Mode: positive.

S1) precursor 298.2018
"87.044","10" "C4H7O2+"
"109.065","17" "C7H9O+"
"123.081","18" "C8H11O+"
"133.101","15" "C10H13+"
"137.097","13" "C9H13O+"
"193.123","39" "C12H17O2+"
"207.138","12" "C13H19O2+ (C3H9NO2 lost)"
"217.123","31" "C14H17O2+ (C2H11NO2 lost)"
"235.133","100" "C14H19O3+ (C2H9NO lost)"
"253.144","33" "C14H21O4+ (C2H7N lost)"
Interpretation: Ion C16H28NO4+, likely [M+NH4]+ of C16H24O4; structure open. It comes off at 422 s.

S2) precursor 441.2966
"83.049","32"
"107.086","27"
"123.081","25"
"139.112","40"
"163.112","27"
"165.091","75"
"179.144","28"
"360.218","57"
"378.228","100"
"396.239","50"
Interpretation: Losses from the precursor: C2H7N to 396.239. Tentative formulas, best first: C23H41N2O6+ (score 0.66, explains 87%). Assuming C23H41N2O6+: fragments: 396.239 C21H34NO6+, 378.228 C21H32NO5+, 360.218 C21H30NO4+, 179.144 C12H19O+, 165.091 C10H13O2+, 163.112 C11H15O+, 139.112 C9H15O+, 123.081 C8H11O+, 107.086 C8H11+, 83.049 C5H7O+. It comes off at 493 s.

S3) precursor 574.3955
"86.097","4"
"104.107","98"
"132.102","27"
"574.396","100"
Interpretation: Tentative formulas, best first: C30H56NO9+ (score 0.77, explains 91%). Assuming C30H56NO9+: fragment formulas: 132.102 C6H14NO2+, 104.107 C5H14NO+, 86.097 C5H12N+. It comes off at 531 s.

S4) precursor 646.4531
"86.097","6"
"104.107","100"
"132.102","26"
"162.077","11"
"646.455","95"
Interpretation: Fragments with one fitting formula: 162.077 C6H12NO4+, 132.102 C6H14NO2+, 104.107 C5H14NO+, 86.097 C5H12N+. Tentative formulas, best first: C34H64NO10+ (score 0.52, explains 55%). It comes off at 581 s.

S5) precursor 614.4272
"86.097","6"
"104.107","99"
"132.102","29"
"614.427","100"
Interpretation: Fragments with one fitting formula: 132.102 C6H14NO2+, 104.107 C5H14NO+, 86.097 C5H12N+. Tentative formulas, best first: C33H60NO9+ (score 0.82, explains 100%). It comes off at 605 s.

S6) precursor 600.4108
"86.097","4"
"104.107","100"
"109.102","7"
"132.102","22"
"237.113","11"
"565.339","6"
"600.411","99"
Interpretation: Fragments with one fitting formula: 132.102 C6H14NO2+, 109.102 C8H13+, 104.107 C5H14NO+. It comes off at 612 s.

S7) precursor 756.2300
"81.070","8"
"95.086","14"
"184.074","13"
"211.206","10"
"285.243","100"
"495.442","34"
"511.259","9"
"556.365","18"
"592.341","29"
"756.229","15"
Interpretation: Fragments with one fitting formula: 95.086 C7H11+, 81.070 C6H9+. It comes off at 621 s.

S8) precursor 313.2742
"91.054","100" "C7H7+"
"149.024","44"
"313.274","17" "C19H37O3+ precursor"
Interpretation: A weak lead: MG 16:0, C19H38O4, [M+H-H2O]+. It comes off at 630 s.

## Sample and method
Source given for the study: environmental samples
Instrument: Q Exactive
Sample: material: coastal water dissolved organic matter (PPL extract)
Title: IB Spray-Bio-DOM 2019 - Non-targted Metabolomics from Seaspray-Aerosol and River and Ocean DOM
